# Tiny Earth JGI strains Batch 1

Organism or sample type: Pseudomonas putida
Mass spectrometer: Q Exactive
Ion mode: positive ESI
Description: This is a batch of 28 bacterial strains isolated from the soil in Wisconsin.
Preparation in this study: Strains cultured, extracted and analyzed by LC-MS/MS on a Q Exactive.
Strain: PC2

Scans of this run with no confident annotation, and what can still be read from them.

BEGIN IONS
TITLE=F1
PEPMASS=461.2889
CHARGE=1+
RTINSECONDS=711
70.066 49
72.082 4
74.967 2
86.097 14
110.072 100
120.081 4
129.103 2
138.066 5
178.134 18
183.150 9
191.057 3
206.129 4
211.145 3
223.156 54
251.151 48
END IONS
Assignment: Fragments with one fitting formula: 110.072 C5H8N3+, 86.097 C5H12N+. Commonly read as 110.072 (histidine immonium), though other structures fit. No formula scored well. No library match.

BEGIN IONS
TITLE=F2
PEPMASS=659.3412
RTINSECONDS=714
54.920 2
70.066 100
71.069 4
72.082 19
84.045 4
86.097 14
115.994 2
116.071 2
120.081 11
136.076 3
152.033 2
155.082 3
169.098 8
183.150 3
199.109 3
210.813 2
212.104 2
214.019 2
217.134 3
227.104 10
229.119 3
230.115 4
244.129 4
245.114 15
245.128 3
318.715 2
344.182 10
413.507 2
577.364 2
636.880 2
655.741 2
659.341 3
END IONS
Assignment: Best ion formula, uncertain: C32H47N6O9+. Confidence 0.68.
Peak assignments: 70.066: C4H8N+; 72.082: C4H10N+; 86.097: C5H12N+; 120.081: C8H10N+; 169.098: C8H13N2O2+; 227.104: C10H15N2O4+; 244.129: C10H18N3O4+; 245.114: C10H17N2O5+; 344.182: C15H26N3O6+; 659.341: C32H47N6O9+ (precursor)

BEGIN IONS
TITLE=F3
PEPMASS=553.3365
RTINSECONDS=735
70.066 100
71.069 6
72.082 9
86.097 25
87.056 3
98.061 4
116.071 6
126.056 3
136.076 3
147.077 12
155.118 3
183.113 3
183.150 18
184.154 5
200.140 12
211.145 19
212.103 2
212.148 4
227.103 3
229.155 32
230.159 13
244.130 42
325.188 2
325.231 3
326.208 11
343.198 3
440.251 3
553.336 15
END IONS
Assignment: Tentatively CCC(C)C(NC(=O)C(N)CC(N)=O)C(=O)N1CCCC1C(=O)N1CCCC1C(=O)NC(CC(C)C)C(=O)O or a related isomer (C26H44N6O7, [M+H]+). Class: Polypeptides. Confidence 0.52.
Peak assignments: 70.066: C4H8N+; 72.082: C4H10N+; 86.097: C5H12N+; 116.071: C5H10NO2+; 147.077: C5H11N2O3+; 183.150: C10H19N2O+; 200.140: C9H18N3O2+; 211.145: C11H19N2O2+; 229.155: C11H21N2O3+; 244.130: C10H18N3O4+; 326.208: C16H28N3O4+; 553.336: C26H45N6O7+ (precursor)
Possible structures for C26H44N6O7 [M+H]+ (probability): CCC(C)C(NC(=O)C(N)CC(N)=O)C(=O)N1CCCC1C(=O)N1CCCC1C(=O)NC(CC(C)C)C(=O)O, p=0.13; something else, p=0.87

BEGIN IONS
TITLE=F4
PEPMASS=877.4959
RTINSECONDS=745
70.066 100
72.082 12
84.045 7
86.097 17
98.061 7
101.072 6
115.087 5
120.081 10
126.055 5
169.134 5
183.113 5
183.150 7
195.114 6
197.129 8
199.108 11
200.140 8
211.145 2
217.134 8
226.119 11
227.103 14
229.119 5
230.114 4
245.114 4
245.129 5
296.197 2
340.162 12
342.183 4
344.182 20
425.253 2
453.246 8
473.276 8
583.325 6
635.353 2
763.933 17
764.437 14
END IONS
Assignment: Fragments with one fitting formula: 169.134 C9H17N2O+, 126.055 C6H8NO2+, 120.081 C8H10N+, 115.087 C5H11N2O+, 101.072 C4H9N2O+, 98.061 C5H8NO+, 86.097 C5H12N+, 84.045 C4H6NO+. Commonly read as 86.097 (leucine or isoleucine immonium), though other structures fit. No formula scored well. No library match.

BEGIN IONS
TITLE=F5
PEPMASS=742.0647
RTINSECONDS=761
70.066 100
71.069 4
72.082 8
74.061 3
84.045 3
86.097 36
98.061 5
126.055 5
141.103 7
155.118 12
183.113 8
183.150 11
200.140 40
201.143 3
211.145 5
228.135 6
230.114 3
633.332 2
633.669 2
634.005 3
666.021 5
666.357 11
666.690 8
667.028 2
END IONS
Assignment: Fragments with one fitting formula: 155.118 C8H15N2O+, 141.103 C7H13N2O+, 86.097 C5H12N+. Commonly read as 86.097 (leucine or isoleucine immonium), though other structures fit. No formula scored well. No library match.

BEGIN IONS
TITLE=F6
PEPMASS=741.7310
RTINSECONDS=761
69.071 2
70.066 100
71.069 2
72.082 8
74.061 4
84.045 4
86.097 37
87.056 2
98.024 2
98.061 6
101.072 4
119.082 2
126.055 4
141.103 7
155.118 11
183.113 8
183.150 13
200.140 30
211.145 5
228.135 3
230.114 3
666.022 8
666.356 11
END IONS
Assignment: Fragments with one fitting formula: 155.118 C8H15N2O+, 141.103 C7H13N2O+, 98.061 C5H8NO+, 86.097 C5H12N+. Commonly read as 86.097 (leucine or isoleucine immonium), though other structures fit. No formula scored well. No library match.

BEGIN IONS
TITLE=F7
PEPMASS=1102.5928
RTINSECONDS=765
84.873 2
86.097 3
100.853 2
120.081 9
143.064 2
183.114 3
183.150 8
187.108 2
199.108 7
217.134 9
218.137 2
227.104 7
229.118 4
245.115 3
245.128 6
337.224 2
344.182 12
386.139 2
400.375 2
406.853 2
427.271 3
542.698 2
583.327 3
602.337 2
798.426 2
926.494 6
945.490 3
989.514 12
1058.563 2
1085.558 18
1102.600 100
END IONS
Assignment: Fragments with one fitting formula: 120.081 C8H10N+, 86.097 C5H12N+. Commonly read as 120.081 (phenylalanine immonium), 86.097 (leucine or isoleucine immonium), though other structures fit. No formula scored well. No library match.

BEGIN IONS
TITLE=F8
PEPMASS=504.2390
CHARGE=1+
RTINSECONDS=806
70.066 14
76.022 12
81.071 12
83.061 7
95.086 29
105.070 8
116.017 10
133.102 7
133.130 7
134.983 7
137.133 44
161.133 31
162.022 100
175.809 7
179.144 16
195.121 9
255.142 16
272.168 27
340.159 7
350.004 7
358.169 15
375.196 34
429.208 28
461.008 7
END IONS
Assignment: Precursor loses C2H5NO2 to 429.208, C5H7NO3 to 375.196. Fragments with one fitting formula: 161.133 C12H17+, 137.133 C10H17+, 133.102 C10H13+, 105.070 C8H9+, 95.086 C7H11+, 83.061 C4H7N2+, 81.071 C6H9+. Candidate ion formulas, none certain: C22H38N3O8S+ (score 0.36, explains 82%). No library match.

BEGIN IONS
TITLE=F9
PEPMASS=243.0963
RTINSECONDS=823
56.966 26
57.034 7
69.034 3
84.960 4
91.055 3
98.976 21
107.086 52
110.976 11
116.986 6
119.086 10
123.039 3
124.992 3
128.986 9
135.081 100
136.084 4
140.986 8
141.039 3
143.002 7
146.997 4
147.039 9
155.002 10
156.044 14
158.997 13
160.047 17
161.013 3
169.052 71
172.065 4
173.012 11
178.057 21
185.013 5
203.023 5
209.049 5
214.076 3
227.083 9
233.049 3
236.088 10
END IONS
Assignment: No formula scored well. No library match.

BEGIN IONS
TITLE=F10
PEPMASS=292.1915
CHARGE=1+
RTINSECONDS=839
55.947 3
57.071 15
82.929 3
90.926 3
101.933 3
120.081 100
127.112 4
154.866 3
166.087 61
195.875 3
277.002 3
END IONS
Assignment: [M+H]+ of C17H25NO3, probably Phe-C8:0, CCCCCCCC(=O)NC(Cc1ccccc1)C(=O)O. Class: Carboxylic acids and derivatives. Confidence 0.72.
Peak assignments: 57.071: C4H9+ from *CCCC; 120.081: C8H10N+ phenylalanine immonium; 166.087: C9H12NO2+ from *NC(Cc1ccccc1)C(=O)O
Possible structures for C17H25NO3 [M+H]+ (probability): Phe-C8:0, CCCCCCCC(=O)NC(Cc1ccccc1)C(=O)O, p=0.72; something else, p=0.28

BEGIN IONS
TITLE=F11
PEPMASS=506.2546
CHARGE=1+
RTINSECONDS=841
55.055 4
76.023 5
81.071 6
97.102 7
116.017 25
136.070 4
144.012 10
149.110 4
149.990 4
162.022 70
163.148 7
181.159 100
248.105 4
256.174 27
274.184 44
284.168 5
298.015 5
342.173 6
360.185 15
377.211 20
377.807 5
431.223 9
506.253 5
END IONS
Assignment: Likely formula C22H39N3O8S ([M+H]+, ion C22H40N3O8S+). Class: Carboxylic acids and derivatives. Confidence 0.80.
Peak assignments: 55.055: C4H7+; 76.023: C2H6NS+; 81.071: C6H9+; 97.102: C7H13+; 116.017: C4H6NOS+; 144.012: C5H6NO2S+; 162.022: C5H8NO3S+; 163.148: C12H19+; 181.159: C12H21O+; 256.174: C14H26NOS+; 274.184: C14H28NO2S+; 284.168: C15H26NO2S+; 360.185: C17H30NO5S+; 377.211: C17H33N2O5S+; 431.223: C20H35N2O6S+; 506.253: C22H40N3O8S+ (precursor)

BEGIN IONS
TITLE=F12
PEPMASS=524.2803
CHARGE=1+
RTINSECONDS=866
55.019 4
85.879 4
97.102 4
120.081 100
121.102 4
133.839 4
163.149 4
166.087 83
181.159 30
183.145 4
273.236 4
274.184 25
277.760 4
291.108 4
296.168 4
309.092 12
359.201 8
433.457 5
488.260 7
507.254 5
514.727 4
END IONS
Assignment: Best ion formula, uncertain: C26H42N3O6S+. Confidence 0.73.
Peak assignments: 120.081: C8H10N+; 163.149: C12H19+; 166.087: C9H12NO2+; 181.159: C12H21O+; 274.184: C14H28NO2S+; 296.168: C16H26NO2S+; 309.092: C14H17N2O4S+; 488.260: C26H38N3O4S+; 507.254: C26H39N2O6S+

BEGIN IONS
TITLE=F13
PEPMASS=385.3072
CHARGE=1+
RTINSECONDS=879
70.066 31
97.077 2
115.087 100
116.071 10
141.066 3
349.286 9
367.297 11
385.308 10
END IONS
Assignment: Likely formula C21H40N2O4 ([M+H]+, ion C21H41N2O4+). Class: Carboxylic acids and derivatives. Confidence 0.89.
Peak assignments: 70.066: C4H8N+; 115.087: C5H11N2O+; 116.071: C5H10NO2+; 349.286: C21H37N2O2+; 367.297: C21H39N2O3+; 385.308: C21H41N2O4+ (precursor)

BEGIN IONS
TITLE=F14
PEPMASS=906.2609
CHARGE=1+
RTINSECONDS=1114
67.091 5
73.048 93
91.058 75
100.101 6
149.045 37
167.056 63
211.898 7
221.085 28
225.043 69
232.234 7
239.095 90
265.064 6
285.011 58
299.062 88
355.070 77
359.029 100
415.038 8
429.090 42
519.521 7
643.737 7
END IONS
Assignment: Likely siloxane background ion. Confidence 0.95.

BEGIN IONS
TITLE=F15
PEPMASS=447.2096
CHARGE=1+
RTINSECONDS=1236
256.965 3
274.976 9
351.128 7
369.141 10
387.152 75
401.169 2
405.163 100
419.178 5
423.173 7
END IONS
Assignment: Precursor loses C3H6 to 405.163. Candidate ion formulas, none certain: C28H32O3P+ (score 0.12, explains 69%). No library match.

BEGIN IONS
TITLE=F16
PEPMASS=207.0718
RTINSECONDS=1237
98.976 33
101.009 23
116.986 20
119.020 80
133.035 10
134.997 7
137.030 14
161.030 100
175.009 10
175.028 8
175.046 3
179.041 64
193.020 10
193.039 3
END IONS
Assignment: Precursor loses C2H4 to 179.041, C2H6O to 161.030. No formula scored well. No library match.
